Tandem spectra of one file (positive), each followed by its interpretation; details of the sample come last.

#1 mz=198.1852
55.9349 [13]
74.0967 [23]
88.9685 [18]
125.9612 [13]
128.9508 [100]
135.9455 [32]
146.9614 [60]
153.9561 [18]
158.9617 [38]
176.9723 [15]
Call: Reads as inorganic or metal-containing ion. Observed at 17.2 min.

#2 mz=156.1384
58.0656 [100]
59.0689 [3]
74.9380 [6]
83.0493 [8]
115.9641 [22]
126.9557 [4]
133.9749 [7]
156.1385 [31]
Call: Tentatively Triacetonamine, CC1(C)CC(=O)CC(C)(C)N1 (C9H17NO, [M+H]+). Likely class: Piperidines. Observed at 17.3 min.
Ranked candidates for C9H17NO [M+H]+: Triacetonamine, CC1(C)CC(=O)CC(C)(C)N1, p=0.55; 1-ethyl-2,2-dimethylpiperidin-4-one, CCN1CCC(=O)CC1(C)C, p=0.04; none of these, p=0.41
Peak assignments: 58.0656 C3H8N+ loss of C6H10O; 83.0493 C5H7O+ loss of C4H11N; 156.1385 precursor

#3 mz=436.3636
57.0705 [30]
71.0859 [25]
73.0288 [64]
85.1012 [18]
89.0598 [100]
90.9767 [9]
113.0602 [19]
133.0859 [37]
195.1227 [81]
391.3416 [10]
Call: Likely formula C23H46O6 ([M+NH4]+, ion C23H50NO6+). Likely class: Carboxylic acids and derivatives. Observed at 17.4 min.
Ranked candidates for C23H46O6 [M+NH4]+: CCCCCCCCCCCCCCOCCOCCOCCOCCOC=O (in silico), p=0.21; none of these, p=0.79
Peak assignments: 57.0705 C4H9+; 71.0859 C5H11+; 73.0288 C3H5O2+; 85.1012 C6H13+; 113.0602 C6H9O2+; 195.1227 C8H19O5+; 391.3416 C22H47O5+ loss of CH3NO

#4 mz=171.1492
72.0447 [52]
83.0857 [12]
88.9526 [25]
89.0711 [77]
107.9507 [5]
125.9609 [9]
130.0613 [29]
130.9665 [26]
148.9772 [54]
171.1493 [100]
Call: Likely 3-Cyclohexyl-1,1-dimethylurea, CN(C)C(=O)NC1CCCCC1 (C9H18N2O, [M+H]+). Observed at 17.4 min.

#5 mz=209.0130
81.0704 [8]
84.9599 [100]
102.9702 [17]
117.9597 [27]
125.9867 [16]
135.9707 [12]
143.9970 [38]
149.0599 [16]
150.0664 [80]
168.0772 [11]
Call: Reads as inorganic or metal-containing ion. Observed at 17.5 min.

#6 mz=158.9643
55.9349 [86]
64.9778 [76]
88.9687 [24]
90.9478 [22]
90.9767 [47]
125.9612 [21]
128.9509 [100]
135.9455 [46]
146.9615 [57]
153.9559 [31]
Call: Reads as inorganic or metal-containing ion. Observed at 17.5 min.

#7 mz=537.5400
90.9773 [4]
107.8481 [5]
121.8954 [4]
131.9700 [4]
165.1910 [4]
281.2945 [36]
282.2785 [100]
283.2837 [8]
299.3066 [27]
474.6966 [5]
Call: Tentatively N-[2-(hexadecanoylamino)ethyl]hexadecanamide, CCCCCCCCCCCCCCCC(=O)NCCNC(=O)CCCCCCCCCCCCCCC or a related isomer (C34H68N2O2, [M+H]+). Likely class: Fatty Acyls. Observed at 17.6 min.
Ranked candidates for C34H68N2O2 [M+H]+: N-[2-(hexadecanoylamino)ethyl]hexadecanamide, CCCCCCCCCCCCCCCC(=O)NCCNC(=O)CCCCCCCCCCCCCCC, p=0.67; none of these, p=0.33
Peak assignments: 281.2945 C18H37N2+; 282.2785 C18H36NO+; 299.3066 C18H39N2O+

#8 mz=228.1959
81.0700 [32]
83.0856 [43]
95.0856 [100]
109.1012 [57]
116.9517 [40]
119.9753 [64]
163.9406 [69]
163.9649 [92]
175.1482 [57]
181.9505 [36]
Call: Ion formula C13H26NO2+; adduct and structure open. A better scan would help confirm this. Observed at 17.6 min.

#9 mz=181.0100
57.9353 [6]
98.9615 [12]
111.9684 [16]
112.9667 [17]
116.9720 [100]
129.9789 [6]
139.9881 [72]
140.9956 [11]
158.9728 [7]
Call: Reads as inorganic or metal-containing ion. Observed at 17.7 min.

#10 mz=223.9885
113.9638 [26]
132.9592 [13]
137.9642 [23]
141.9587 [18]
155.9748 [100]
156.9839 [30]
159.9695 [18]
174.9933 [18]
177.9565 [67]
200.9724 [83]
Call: Reads as inorganic or metal-containing ion. Observed at 17.8 min.

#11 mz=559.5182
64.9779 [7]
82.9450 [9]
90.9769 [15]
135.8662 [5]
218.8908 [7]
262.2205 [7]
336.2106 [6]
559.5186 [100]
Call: Ion formula C34H68N2NaO2+; adduct and structure open. This ion alone may not settle the call. Observed at 17.9 min.

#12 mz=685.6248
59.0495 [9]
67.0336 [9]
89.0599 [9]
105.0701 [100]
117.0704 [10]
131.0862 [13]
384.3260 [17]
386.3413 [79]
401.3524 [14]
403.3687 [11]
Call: Likely formula C44H80N2O3 ([M+H]+, ion C44H81N2O3+). Likely class: Fatty Acyls. Observed at 17.9 min.
Ranked candidates for C44H80N2O3 [M+H]+: CCCCCCCCCCCCCCCCCC(=O)NCc1cccc(CNC(=O)CCCCCCCCCCC(O)CCCCCC)c1, p=0.30; none of these, p=0.70
Peak assignments: 59.0495 C3H7O+; 105.0701 C8H9+; 117.0704 C9H9+; 131.0862 C10H11+; 384.3260 C26H42NO+; 386.3413 C26H44NO+; 401.3524 C26H45N2O+; 403.3687 C26H47N2O+

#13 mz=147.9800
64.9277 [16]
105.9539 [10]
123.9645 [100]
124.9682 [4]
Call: Reads as inorganic or metal-containing ion. Observed at 18.0 min.

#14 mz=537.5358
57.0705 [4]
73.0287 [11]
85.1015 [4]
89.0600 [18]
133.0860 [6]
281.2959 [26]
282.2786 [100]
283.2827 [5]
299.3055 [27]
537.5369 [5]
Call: Tentatively N-[2-(hexadecanoylamino)ethyl]hexadecanamide, CCCCCCCCCCCCCCCC(=O)NCCNC(=O)CCCCCCCCCCCCCCC or a related isomer (C34H68N2O2, [M+H]+). Likely class: Fatty Acyls. Observed at 18.0 min.
Ranked candidates for C34H68N2O2 [M+H]+: N-[2-(hexadecanoylamino)ethyl]hexadecanamide, CCCCCCCCCCCCCCCC(=O)NCCNC(=O)CCCCCCCCCCCCCCC, p=0.69; 2-hexyl-N-[2-(2-hexyldecanoylamino)ethyl]decanamide, CCCCCCCCC(CCCCCC)C(=O)NCCNC(=O)C(CCCCCC)CCCCCCCC, p=0.05; none of these, p=0.26
Peak assignments: 57.0705 C4H9+; 73.0287 C3H5O2+; 281.2959 C18H37N2+; 282.2786 C18H36NO+; 299.3055 C18H39N2O+; 537.5369 precursor

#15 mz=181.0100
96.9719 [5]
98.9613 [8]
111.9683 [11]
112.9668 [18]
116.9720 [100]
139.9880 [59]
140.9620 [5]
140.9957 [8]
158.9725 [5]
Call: Reads as inorganic or metal-containing ion. Observed at 18.0 min.

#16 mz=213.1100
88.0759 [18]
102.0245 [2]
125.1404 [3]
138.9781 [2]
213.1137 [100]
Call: Reads as inorganic or metal-containing ion. A better scan would help confirm this. Observed at 18.1 min.

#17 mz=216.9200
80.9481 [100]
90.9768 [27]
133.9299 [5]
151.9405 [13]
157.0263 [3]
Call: Reads as inorganic or metal-containing ion. Observed at 18.1 min.

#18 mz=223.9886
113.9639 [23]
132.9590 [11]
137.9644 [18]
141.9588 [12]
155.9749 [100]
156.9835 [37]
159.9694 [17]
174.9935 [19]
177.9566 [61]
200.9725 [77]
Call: Reads as inorganic or metal-containing ion. Observed at 18.3 min.

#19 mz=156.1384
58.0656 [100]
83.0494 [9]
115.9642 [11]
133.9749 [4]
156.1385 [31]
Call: Tentatively Triacetonamine, CC1(C)CC(=O)CC(C)(C)N1 (C9H17NO, [M+H]+). Likely class: Piperidines. Observed at 18.3 min.
Ranked candidates for C9H17NO [M+H]+: Triacetonamine, CC1(C)CC(=O)CC(C)(C)N1, p=0.55; 1-ethyl-2,2-dimethylpiperidin-4-one, CCN1CCC(=O)CC1(C)C, p=0.04; none of these, p=0.41
Peak assignments: 58.0656 C3H8N+ loss of C6H10O; 83.0494 C5H7O+ loss of C4H11N; 156.1385 precursor

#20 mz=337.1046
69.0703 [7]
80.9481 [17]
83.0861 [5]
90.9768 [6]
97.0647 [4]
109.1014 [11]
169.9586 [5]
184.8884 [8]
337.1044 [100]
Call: Not annotated. Observed at 18.4 min.

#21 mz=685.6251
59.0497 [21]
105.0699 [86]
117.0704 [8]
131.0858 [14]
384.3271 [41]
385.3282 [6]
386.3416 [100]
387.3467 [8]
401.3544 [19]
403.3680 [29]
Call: Likely formula C44H80N2O3 ([M+H]+, ion C44H81N2O3+). Likely class: Fatty Acyls. Observed at 18.5 min.
Ranked candidates for C44H80N2O3 [M+H]+: CCCCCCCCCCCCCCCCCC(=O)NCc1cccc(CNC(=O)CCCCCCCCCCC(O)CCCCCC)c1, p=0.30; none of these, p=0.70
Peak assignments: 59.0497 C3H7O+; 105.0699 C8H9+; 117.0704 C9H9+; 131.0858 C10H11+; 384.3271 C26H42NO+; 386.3416 C26H44NO+; 401.3544 C26H45N2O+; 403.3680 C26H47N2O+

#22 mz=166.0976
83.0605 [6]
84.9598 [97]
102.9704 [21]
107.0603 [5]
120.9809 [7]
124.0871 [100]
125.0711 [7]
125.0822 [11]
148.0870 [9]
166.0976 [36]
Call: Best ion formula, uncertain: C8H12N3O+. Observed at 18.5 min.

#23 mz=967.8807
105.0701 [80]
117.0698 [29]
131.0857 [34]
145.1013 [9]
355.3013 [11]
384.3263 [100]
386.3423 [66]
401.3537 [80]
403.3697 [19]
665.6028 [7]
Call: Not annotated. Observed at 18.5 min.

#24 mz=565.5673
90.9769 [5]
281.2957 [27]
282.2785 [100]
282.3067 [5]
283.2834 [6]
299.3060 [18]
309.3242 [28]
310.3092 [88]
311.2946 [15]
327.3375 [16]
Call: Likely N-[2-(hexadecanoylamino)ethyl]octadecanamide, CCCCCCCCCCCCCCCCCC(=O)NCCNC(=O)CCCCCCCCCCCCCCC or a close isomer (C36H72N2O2, [M+H]+). Likely class: Fatty Acyls. Observed at 18.5 min.
Ranked candidates for C36H72N2O2 [M+H]+: N-[2-(hexadecanoylamino)ethyl]octadecanamide, CCCCCCCCCCCCCCCCCC(=O)NCCNC(=O)CCCCCCCCCCCCCCC, p=0.73; none of these, p=0.27
Peak assignments: 281.2957 C18H37N2+; 282.2785 C18H36NO+; 299.3060 C18H39N2O+; 309.3242 C20H41N2+; 310.3092 C20H40NO+; 311.2946 C20H39O2+; 327.3375 C20H43N2O+

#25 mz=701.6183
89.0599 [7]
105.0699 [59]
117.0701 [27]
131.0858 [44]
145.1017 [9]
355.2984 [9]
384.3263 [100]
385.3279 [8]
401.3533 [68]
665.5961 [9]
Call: Best ion formula, uncertain: C44H81N2O4+. Observed at 18.5 min.
Ranked candidates for C44H80N2O4 [M+H]+: CCCCCCC(O)CCCCCCCCCCC(=O)NCc1cccc(CNC(=O)CCCCCCCCCCC(O)CCCCCC)c1, p=0.32; CCCCCCC(O)CCCCCCCCCCC(=O)NCc1ccc(CNC(=O)CCCCCCCCCCC(O)CCCCCC)cc1, p=0.08; CCC(O)CCCCCCCCCCCCCCC(=O)NCc1cccc(CNC(=O)CCCCCCCCCCCCCCC(O)CC)c1, p=0.03; CCCC(O)CCCCCCCCCCCCCC(=O)NCc1cccc(CNC(=O)CCCCCCCCCCCCCC(O)CCC)c1, p=0.03; none of these, p=0.54
Peak assignments: 105.0699 C8H9+; 117.0701 C9H9+; 131.0858 C10H11+; 145.1017 C11H13+; 384.3263 C26H42NO+; 401.3533 C26H45N2O+; 665.5961 C44H77N2O2+ loss of 2 H2O

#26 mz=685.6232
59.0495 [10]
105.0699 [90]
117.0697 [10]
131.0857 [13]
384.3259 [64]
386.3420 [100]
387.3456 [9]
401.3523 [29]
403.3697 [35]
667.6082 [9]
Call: Likely formula C44H80N2O3 ([M+H]+, ion C44H81N2O3+). Likely class: Fatty Acyls. Observed at 18.8 min.
Ranked candidates for C44H80N2O3 [M+H]+: CCCCCCCCCCCCCCCCCC(=O)NCc1cccc(CNC(=O)CCCCCCCCCCC(O)CCCCCC)c1, p=0.30; none of these, p=0.70
Peak assignments: 59.0495 C3H7O+; 105.0699 C8H9+; 117.0697 C9H9+; 131.0857 C10H11+; 384.3259 C26H42NO+; 386.3420 C26H44NO+; 401.3523 C26H45N2O+; 403.3697 C26H47N2O+

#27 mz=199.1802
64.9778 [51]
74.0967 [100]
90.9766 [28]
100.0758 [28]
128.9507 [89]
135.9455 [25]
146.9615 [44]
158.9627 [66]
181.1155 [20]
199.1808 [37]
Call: Reads as inorganic or metal-containing ion. A better scan would help confirm this. Observed at 18.9 min.

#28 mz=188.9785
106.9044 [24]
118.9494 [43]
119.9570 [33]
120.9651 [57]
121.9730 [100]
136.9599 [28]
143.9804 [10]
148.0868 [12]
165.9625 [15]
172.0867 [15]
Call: Reads as inorganic or metal-containing ion. Observed at 18.9 min.

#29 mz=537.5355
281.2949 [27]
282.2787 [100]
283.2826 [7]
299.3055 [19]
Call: Tentatively N-[2-(hexadecanoylamino)ethyl]hexadecanamide, CCCCCCCCCCCCCCCC(=O)NCCNC(=O)CCCCCCCCCCCCCCC or a related isomer (C34H68N2O2, [M+H]+). Likely class: Fatty Acyls. Observed at 18.9 min.
Ranked candidates for C34H68N2O2 [M+H]+: N-[2-(hexadecanoylamino)ethyl]hexadecanamide, CCCCCCCCCCCCCCCC(=O)NCCNC(=O)CCCCCCCCCCCCCCC, p=0.68; none of these, p=0.32
Peak assignments: 281.2949 C18H37N2+; 282.2787 C18H36NO+; 299.3055 C18H39N2O+

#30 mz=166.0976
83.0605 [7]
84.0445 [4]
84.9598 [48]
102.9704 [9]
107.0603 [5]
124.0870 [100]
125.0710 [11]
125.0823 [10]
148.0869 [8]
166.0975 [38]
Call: Likely formula C8H11N3O ([M+H]+, ion C8H12N3O+). Observed at 19.0 min.
Ranked candidates for C8H11N3O [M+H]+: N-(2,4-diaminophenyl)acetamide, CC(=O)Nc1ccc(N)cc1N, p=0.08; CC(=O)Nc1cnc(C)nc1C (in silico), p=0.05; N-(2,5-dimethylpyrimidin-4-yl)acetamide, CC(=O)Nc1nc(C)ncc1C (in silico), p=0.03; none of these, p=0.84
Peak assignments: 83.0605 C4H7N2+ loss of C4H5NO; 84.0445 C4H6NO+ loss of C4H6N2; 107.0603 C6H7N2+ loss of C2H5NO; 124.0870 C6H10N3+ loss of C2H2O; 125.0710 C6H9N2O+ loss of C2H3N; 148.0869 C8H10N3+ loss of H2O; 166.0975 precursor

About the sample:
Instrument: Q-Exactive plus
Run type: blank
Title: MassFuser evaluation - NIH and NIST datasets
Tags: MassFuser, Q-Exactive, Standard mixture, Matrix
